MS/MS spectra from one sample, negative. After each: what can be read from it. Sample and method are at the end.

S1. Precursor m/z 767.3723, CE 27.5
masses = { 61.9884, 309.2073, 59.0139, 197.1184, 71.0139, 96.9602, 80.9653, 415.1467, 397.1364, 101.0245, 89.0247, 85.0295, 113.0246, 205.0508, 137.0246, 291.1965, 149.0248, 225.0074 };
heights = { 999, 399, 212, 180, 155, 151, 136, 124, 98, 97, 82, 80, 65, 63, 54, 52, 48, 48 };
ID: Small ions: 113.0246 C5H5O3-, 101.0245 C4H5O3-, 89.0247 C3H5O3-, 85.0295 C4H5O2-, 71.0139 C3H3O2-, 59.0139 C2H3O2-. No formula scored well. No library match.

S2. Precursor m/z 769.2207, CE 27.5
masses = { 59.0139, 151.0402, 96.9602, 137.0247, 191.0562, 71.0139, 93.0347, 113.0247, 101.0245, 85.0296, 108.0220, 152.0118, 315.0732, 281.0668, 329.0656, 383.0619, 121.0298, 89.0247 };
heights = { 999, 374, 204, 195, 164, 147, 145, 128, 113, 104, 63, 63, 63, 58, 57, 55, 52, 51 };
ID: Ion formula probably C34H41O20-.
Peak formulas, by exact mass: 383.0619 C16H15O11- | 315.0732 C13H15O9- | 281.0668 C13H13O7- | 191.0562 C7H11O6- | 151.0402 C8H7O3- | 137.0247 C7H5O3- | 121.0298 C7H5O2- | 113.0247 C5H5O3- | 101.0245 C4H5O3- | 93.0347 C6H5O- | 89.0247 C3H5O3- | 85.0296 C4H5O2- | 71.0139 C3H3O2- | 59.0139 C2H3O2-

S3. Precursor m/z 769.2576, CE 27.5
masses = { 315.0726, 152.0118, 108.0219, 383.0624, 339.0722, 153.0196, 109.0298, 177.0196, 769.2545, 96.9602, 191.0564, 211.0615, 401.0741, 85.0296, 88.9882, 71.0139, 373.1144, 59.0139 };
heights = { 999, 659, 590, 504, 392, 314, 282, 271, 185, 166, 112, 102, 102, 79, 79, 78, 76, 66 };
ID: Small ions: 109.0298 C6H5O2-, 85.0296 C4H5O2-, 71.0139 C3H3O2-, 59.0139 C2H3O2-. No formula scored well. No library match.

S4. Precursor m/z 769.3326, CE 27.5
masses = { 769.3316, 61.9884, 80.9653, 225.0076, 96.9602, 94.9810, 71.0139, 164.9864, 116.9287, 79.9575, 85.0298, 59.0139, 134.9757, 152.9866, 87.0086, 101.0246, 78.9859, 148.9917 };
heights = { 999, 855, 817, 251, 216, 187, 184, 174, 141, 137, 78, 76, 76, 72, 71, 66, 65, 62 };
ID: Small ions: 101.0246 C4H5O3-, 87.0086 C3H3O3-, 85.0298 C4H5O2-, 71.0139 C3H3O2-, 59.0139 C2H3O2-. No formula scored well. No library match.

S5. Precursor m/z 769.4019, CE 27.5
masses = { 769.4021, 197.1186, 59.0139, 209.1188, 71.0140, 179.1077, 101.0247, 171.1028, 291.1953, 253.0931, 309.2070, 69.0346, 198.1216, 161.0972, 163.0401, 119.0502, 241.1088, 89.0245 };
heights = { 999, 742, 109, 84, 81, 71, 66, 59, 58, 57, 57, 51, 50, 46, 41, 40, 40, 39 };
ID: Small ions: 171.1028 C9H15O3-, 161.0972 C11H13O-, 119.0502 C8H7O-, 101.0247 C4H5O3-, 89.0245 C3H5O3-, 71.0140 C3H3O2-, 69.0346 C4H5O-, 59.0139 C2H3O2-. No formula scored well. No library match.

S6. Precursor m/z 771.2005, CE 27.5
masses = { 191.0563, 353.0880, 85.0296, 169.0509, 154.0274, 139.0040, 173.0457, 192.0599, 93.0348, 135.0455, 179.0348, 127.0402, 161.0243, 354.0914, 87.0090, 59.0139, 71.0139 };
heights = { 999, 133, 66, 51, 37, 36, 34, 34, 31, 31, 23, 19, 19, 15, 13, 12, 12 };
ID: Small ions: 169.0509 C8H9O4-, 85.0296 C4H5O2-. No formula scored well. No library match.

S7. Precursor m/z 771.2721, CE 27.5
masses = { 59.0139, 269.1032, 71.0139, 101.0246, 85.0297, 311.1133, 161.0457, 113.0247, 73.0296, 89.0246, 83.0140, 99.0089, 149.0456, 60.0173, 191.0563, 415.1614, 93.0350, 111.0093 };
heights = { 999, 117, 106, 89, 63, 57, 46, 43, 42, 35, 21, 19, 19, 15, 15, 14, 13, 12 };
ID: C35H47O19-; most likely C34H46O17 as [M+HCOO]-. No structure assigned.
Peak formulas, by exact mass: 311.1133 C15H19O7- | 269.1032 C13H17O6- | 161.0457 C6H9O5- | 113.0247 C5H5O3- | 101.0246 C4H5O3- | 85.0297 C4H5O2- | 73.0296 C3H5O2- | 71.0139 C3H3O2- | 59.0139 C2H3O2-

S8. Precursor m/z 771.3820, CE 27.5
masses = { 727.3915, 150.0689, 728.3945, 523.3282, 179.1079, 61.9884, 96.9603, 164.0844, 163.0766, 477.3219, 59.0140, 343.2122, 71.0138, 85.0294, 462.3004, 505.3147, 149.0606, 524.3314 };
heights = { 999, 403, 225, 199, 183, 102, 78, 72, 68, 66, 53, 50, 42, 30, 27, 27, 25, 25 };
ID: Ion formula probably C38H59O16-.
Peak formulas, by exact mass: 727.3915 C37H59O14- | 523.3282 C29H47O8- | 477.3219 C28H45O6- | 343.2122 C18H31O6- | 179.1079 C11H15O2- | 163.0766 C10H11O2- | 150.0689 C9H10O2-• | 71.0138 C3H3O2- | 59.0140 C2H3O2-

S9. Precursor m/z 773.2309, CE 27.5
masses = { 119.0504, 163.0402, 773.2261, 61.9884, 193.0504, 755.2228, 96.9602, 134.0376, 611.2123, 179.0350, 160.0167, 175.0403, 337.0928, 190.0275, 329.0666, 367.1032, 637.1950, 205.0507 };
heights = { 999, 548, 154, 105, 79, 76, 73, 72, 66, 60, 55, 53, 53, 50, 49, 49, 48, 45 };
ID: Ion formula probably C37H41O18-.
Peak formulas, by exact mass: 773.2261 precursor | 755.2228 C37H39O17- | 637.1950 C33H33O13- | 367.1032 C17H19O9- | 337.0928 C16H17O8- | 329.0666 C17H13O7- | 205.0507 C11H9O4- | 193.0504 C10H9O4- | 179.0350 C9H7O4- | 175.0403 C10H7O3- | 163.0402 C9H7O3- | 119.0504 C8H7O-

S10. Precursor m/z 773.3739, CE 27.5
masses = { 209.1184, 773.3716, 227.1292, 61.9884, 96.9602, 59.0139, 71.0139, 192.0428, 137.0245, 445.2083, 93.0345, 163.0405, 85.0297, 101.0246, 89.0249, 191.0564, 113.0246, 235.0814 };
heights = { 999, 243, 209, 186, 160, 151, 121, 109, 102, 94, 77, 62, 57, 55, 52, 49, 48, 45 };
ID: Small ions: 101.0246 C4H5O3-, 93.0345 C6H5O-, 89.0249 C3H5O3-, 85.0297 C4H5O2-, 71.0139 C3H3O2-, 59.0139 C2H3O2-. No formula scored well. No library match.

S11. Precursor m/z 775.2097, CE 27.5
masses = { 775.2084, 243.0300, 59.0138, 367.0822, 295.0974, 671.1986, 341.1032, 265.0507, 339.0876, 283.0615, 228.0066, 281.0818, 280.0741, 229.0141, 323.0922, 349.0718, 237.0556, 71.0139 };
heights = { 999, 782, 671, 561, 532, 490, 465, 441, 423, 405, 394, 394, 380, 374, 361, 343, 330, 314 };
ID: Ion formula probably C36H39O19-.
Peak formulas, by exact mass: 775.2084 precursor | 671.1986 C33H35O15- | 367.0822 C20H15O7- | 349.0718 C20H13O6- | 341.1032 C19H17O6- | 339.0876 C19H15O6- | 323.0922 C19H15O5- | 295.0974 C18H15O4- | 283.0615 C16H11O5- | 281.0818 C17H13O4- | 280.0741 C17H12O4-• | 265.0507 C16H9O4- | 243.0300 C13H7O5- | 237.0556 C15H9O3- | 71.0139 C3H3O2- | 59.0138 C2H3O2-

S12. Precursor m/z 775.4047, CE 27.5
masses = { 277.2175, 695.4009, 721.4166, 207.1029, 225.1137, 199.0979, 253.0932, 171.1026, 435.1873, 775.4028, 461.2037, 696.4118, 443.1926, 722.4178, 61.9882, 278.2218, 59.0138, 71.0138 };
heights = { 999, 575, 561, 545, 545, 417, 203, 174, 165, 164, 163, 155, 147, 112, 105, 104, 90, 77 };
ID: Small ions: 171.1026 C9H15O3-, 71.0138 C3H3O2-, 59.0138 C2H3O2-. No formula scored well. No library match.

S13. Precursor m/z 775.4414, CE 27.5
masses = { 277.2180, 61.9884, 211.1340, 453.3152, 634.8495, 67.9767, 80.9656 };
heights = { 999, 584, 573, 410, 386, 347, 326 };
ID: Ion formula probably C39H68O13P-.
Peak formulas, by exact mass: 453.3152 C26H46O4P- | 277.2180 C18H29O2- | 211.1340 C12H19O3-

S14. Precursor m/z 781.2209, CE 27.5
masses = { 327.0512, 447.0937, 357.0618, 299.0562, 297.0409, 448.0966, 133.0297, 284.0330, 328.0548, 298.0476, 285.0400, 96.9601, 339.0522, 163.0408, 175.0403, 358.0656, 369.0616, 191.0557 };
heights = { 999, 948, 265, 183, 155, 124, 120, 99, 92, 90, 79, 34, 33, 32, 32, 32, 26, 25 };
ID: C35H41O20-; most likely C35H42O20 as [M-H]-. No structure assigned.
Peak formulas, by exact mass: 447.0937 C21H19O11- | 357.0618 C18H13O8- | 327.0512 C17H11O7- | 299.0562 C16H11O6- | 297.0409 C16H9O6- | 285.0400 C15H9O6- | 133.0297 C8H5O2-

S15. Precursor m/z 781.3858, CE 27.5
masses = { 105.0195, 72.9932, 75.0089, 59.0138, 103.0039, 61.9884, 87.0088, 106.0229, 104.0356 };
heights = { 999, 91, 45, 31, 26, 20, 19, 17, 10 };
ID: Small ions: 105.0195 C3H5O4-, 72.9932 C2HO3-. No formula scored well. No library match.

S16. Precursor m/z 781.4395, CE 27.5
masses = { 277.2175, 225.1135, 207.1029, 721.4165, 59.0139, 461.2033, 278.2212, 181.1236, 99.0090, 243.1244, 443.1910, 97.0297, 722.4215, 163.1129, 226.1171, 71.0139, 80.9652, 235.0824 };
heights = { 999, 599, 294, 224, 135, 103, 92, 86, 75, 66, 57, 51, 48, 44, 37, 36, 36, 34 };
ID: Ion formula probably C41H65O14-.
Peak formulas, by exact mass: 721.4165 C39H61O12- | 461.2033 C21H33O11- | 277.2175 C18H29O2- | 243.1244 C12H19O5- | 225.1135 C12H17O4- | 207.1029 C12H15O3- | 181.1236 C11H17O2- | 163.1129 C11H15O- | 99.0090 C4H3O3- | 97.0297 C5H5O2- | 59.0139 C2H3O2-

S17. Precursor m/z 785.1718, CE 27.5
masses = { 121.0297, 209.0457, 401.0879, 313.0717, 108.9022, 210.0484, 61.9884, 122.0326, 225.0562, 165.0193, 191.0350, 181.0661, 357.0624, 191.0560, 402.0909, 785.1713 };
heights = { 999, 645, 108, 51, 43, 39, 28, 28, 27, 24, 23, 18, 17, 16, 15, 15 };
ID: Tentatively O=C(O)c1ccc(C(=O)OCCOC(=O)c2ccc(C(=O)OCCOC(=O)c3ccc(C(=O)OCCOC(=O)c4ccc(C(=O)OCCO)cc4)cc3)cc2)cc1 (C40H34O17, [M-H]-).
Possible structures for C40H34O17 [M-H]- (probability): O=C(O)c1ccc(C(=O)OCCOC(=O)c2ccc(C(=O)OCCOC(=O)c3ccc(C(=O)OCCOC(=O)c4ccc(C(=O)OCCO)cc4)cc3)cc2)cc1: 0.67 | something else: 0.33
Peak formulas, by exact mass: 785.1713 precursor | 401.0879 C20H17O9- | 313.0717 C17H13O6- | 209.0457 C10H9O5- | 121.0297 C7H5O2-

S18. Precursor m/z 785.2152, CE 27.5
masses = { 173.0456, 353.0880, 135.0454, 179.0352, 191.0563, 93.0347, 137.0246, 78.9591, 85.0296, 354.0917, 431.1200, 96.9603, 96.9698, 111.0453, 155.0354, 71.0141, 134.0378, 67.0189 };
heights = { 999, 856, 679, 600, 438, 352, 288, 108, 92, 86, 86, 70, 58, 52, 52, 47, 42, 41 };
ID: Ion formula probably C34H41O21-.
Peak formulas, by exact mass: 431.1200 C18H23O12- | 353.0880 C16H17O9- | 191.0563 C7H11O6- | 179.0352 C9H7O4- | 173.0456 C7H9O5- | 155.0354 C7H7O4- | 137.0246 C7H5O3- | 135.0454 C8H7O2- | 111.0453 C6H7O2- | 93.0347 C6H5O- | 85.0296 C4H5O2- | 71.0141 C3H3O2- | 67.0189 C4H3O-

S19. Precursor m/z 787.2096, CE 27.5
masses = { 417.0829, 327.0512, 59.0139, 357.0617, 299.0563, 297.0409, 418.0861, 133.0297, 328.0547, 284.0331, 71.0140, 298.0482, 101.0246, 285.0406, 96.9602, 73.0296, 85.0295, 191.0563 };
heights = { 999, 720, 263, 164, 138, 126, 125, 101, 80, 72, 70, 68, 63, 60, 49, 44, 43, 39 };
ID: Ion formula probably C37H39O19-.
Peak formulas, by exact mass: 417.0829 C20H17O10- | 357.0617 C18H13O8- | 327.0512 C17H11O7- | 299.0563 C16H11O6- | 297.0409 C16H9O6- | 285.0406 C15H9O6- | 133.0297 C8H5O2- | 101.0246 C4H5O3- | 85.0295 C4H5O2- | 73.0296 C3H5O2- | 71.0140 C3H3O2- | 59.0139 C2H3O2-

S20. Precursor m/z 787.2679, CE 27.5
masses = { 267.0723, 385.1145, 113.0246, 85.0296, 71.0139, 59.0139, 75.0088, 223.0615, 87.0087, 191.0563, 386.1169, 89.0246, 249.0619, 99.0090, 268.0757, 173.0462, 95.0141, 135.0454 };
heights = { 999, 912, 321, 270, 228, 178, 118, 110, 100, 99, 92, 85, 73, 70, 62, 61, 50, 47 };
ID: Small ions: 173.0462 C7H9O5-, 113.0246 C5H5O3-, 99.0090 C4H3O3-, 89.0246 C3H5O3-, 87.0087 C3H3O3-, 85.0296 C4H5O2-, 75.0088 C2H3O3-, 71.0139 C3H3O2-, 59.0139 C2H3O2-. No formula scored well. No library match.

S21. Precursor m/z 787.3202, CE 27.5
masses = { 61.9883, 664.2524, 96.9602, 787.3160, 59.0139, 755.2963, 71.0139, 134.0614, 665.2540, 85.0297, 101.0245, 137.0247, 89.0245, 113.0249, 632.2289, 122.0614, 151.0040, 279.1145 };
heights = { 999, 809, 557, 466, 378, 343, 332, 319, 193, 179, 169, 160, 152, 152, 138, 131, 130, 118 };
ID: Ion formula probably C41H47N4O12-.
Peak formulas, by exact mass: 787.3160 precursor | 755.2963 C40H43N4O11- | 664.2524 C34H38N3O11- | 632.2289 C38H34NO8- | 279.1145 C17H15N2O2- | 137.0247 C7H5O3- | 134.0614 C8H8NO- | 122.0614 C7H8NO- | 113.0249 C5H5O3- | 101.0245 C4H5O3- | 89.0245 C3H5O3- | 85.0297 C4H5O2- | 71.0139 C3H3O2- | 59.0139 C2H3O2-

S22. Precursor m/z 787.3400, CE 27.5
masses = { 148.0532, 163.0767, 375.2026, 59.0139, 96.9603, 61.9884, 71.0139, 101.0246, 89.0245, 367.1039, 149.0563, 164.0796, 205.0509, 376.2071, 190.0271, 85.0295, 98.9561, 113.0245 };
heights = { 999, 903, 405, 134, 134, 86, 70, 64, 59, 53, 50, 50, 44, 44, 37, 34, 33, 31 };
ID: Small ions: 101.0246 C4H5O3-, 89.0245 C3H5O3-, 71.0139 C3H3O2-, 59.0139 C2H3O2-. No formula scored well. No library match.

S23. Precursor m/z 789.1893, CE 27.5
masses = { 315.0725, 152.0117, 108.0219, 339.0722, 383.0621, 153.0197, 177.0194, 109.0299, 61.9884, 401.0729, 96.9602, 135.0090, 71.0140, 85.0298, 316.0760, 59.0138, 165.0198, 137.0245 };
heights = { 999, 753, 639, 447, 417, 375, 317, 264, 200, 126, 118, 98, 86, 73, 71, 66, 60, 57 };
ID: Ion formula probably C36H37O20-.
Peak formulas, by exact mass: 401.0729 C16H17O12- | 383.0621 C16H15O11- | 339.0722 C15H15O9- | 315.0725 C13H15O9- | 177.0194 C9H5O4- | 165.0198 C8H5O4- | 153.0197 C7H5O4- | 152.0117 C7H4O4-• | 137.0245 C7H5O3- | 109.0299 C6H5O2- | 108.0219 C6H4O2-• | 85.0298 C4H5O2- | 71.0140 C3H3O2- | 59.0138 C2H3O2-

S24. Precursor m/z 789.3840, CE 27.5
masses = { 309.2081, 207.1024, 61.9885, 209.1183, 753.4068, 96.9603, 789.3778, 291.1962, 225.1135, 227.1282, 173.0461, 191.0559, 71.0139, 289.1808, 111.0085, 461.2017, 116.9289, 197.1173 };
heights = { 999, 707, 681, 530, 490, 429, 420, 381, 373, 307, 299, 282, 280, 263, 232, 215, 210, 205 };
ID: Losses from the precursor: HCl to 753.4068. Small ions: 173.0461 C7H9O5-, 111.0085 C5H3O3-, 71.0139 C3H3O2-. No formula scored well. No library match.

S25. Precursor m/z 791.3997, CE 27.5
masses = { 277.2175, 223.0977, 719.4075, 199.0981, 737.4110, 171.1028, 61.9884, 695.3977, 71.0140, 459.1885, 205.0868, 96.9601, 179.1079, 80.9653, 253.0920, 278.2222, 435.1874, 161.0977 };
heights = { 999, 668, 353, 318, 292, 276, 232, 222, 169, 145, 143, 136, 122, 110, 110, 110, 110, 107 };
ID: Small ions: 171.1028 C9H15O3-, 71.0140 C3H3O2-. No formula scored well. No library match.

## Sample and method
Species named by the depositors: Phyllostachys edulis
Acquired on: Q Exactive
Title: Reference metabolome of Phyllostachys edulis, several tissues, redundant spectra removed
